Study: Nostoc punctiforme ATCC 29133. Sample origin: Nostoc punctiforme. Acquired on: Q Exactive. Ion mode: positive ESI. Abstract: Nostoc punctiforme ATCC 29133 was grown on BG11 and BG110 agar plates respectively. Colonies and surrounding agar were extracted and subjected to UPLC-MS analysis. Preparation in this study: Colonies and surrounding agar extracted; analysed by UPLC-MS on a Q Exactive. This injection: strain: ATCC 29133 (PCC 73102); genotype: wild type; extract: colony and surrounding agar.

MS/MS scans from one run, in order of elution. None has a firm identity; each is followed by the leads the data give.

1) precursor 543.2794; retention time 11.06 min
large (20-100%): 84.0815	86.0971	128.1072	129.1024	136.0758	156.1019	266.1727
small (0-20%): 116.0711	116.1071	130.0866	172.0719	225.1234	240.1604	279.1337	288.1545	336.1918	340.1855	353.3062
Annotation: Small ions: 172.0719 C6H10N3O3+, 116.0711 C5H10NO2+, 86.0971 C5H12N+, 84.0815 C5H10N+. No confident formula. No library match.

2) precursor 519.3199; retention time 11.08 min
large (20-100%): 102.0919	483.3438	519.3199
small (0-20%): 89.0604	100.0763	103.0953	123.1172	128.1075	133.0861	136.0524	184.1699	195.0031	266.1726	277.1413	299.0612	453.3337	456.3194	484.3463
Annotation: Neutral losses: HCl to 483.3438. Small ions: 123.1172 C9H15+, 102.0919 C5H12NO+, 89.0604 C4H9O2+. No confident formula. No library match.

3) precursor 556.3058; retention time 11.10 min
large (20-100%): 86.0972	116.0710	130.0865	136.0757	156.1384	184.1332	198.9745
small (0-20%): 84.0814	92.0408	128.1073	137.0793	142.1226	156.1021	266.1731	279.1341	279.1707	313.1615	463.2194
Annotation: Small ions: 116.0710 C5H10NO2+, 86.0972 C5H12N+, 84.0814 C5H10N+. No confident formula. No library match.

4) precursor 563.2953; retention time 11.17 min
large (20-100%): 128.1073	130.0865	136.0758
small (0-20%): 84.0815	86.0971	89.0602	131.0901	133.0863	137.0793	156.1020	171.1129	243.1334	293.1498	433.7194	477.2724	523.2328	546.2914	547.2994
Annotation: Small ions: 86.0971 C5H12N+, 84.0815 C5H10N+. No confident formula. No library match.

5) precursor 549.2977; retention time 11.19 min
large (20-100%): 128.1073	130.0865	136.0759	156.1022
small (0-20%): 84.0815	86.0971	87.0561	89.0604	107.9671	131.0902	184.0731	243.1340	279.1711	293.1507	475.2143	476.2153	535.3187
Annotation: Small ions: 87.0561 C3H7N2O+, 86.0971 C5H12N+, 84.0815 C5H10N+. Tentative formulas, best first: C32H41N2O6+ (82% of fragment height). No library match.

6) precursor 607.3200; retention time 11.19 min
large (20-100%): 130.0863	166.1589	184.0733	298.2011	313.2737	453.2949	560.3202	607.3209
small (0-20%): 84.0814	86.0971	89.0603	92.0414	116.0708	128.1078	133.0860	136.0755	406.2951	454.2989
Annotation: Small ions: 128.1078 C7H14NO+, 116.0708 C5H10NO2+, 89.0603 C4H9O2+, 86.0971 C5H12N+, 84.0814 C5H10N+. No confident formula. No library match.

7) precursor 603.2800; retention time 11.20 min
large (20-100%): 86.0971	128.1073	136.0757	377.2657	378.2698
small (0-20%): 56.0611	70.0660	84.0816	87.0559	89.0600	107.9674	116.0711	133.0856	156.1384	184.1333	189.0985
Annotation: Small ions: 116.0711 C5H10NO2+, 87.0559 C3H7N2O+, 86.0971 C5H12N+, 84.0816 C5H10N+, 70.0660 C4H8N+. No confident formula. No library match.

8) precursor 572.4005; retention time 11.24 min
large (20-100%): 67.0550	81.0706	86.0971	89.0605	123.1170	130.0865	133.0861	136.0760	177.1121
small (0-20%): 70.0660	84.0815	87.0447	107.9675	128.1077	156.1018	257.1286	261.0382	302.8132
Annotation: Small ions: 128.1077 C7H14NO+, 123.1170 C9H15+, 89.0605 C4H9O2+, 87.0447 C4H7O2+, 86.0971 C5H12N+, 84.0815 C5H10N+, 81.0706 C6H9+, 70.0660 C4H8N+, 67.0550 C5H7+. No confident formula. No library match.

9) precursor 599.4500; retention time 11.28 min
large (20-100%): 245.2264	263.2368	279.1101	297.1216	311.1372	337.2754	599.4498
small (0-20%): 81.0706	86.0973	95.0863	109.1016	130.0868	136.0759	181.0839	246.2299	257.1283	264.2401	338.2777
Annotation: Small ions: 109.1016 C8H13+, 95.0863 C7H11+, 86.0973 C5H12N+, 81.0706 C6H9+. No confident formula. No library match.

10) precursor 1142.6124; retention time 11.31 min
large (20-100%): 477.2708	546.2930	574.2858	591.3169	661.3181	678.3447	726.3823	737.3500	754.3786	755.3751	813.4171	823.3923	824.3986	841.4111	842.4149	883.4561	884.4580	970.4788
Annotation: No confident formula. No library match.

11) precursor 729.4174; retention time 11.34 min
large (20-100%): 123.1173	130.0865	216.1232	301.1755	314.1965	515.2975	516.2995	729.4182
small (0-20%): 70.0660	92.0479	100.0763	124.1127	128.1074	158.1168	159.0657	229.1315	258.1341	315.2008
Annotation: Small ions: 124.1127 C8H14N+, 123.1173 C9H15+, 100.0763 C5H10NO+, 70.0660 C4H8N+. No confident formula. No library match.

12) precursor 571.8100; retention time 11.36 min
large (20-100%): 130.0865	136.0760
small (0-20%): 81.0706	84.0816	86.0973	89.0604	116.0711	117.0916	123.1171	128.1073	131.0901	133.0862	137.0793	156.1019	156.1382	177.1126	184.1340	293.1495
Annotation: Small ions: 123.1171 C9H15+, 116.0711 C5H10NO2+, 89.0604 C4H9O2+, 86.0973 C5H12N+, 84.0816 C5H10N+, 81.0706 C6H9+. No confident formula. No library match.

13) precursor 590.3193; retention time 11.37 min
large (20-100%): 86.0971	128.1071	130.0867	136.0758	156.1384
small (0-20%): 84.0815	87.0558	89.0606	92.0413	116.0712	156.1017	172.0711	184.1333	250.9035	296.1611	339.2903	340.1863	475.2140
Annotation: Small ions: 116.0712 C5H10NO2+, 89.0606 C4H9O2+, 87.0558 C3H7N2O+, 86.0971 C5H12N+, 84.0815 C5H10N+. No confident formula. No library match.

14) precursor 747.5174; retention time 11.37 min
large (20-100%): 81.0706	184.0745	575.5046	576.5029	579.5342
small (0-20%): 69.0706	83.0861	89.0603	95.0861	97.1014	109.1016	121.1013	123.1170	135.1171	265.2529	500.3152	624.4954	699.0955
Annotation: Ion C40H76O10P+, likely [M+H]+ of C40H75O10P; structure open. Likely class: Glycerophospholipids. Confidence 0.94.
Annotated peaks: m/z 575.5046 C37H67O4+; m/z 265.2529 C18H33O+; m/z 184.0745 C9H12O4+•; m/z 135.1171 C10H15+; m/z 123.1170 C9H15+; m/z 121.1013 C9H13+; m/z 109.1016 C8H13+; m/z 97.1014 C7H13+; m/z 95.0861 C7H11+; m/z 83.0861 C6H11+; m/z 81.0706 C6H9+; m/z 69.0706 C5H9+

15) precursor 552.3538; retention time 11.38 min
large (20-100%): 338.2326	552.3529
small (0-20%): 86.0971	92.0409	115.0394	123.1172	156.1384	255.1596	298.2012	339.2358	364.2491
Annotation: Small ions: 123.1172 C9H15+, 86.0971 C5H12N+. No confident formula. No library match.
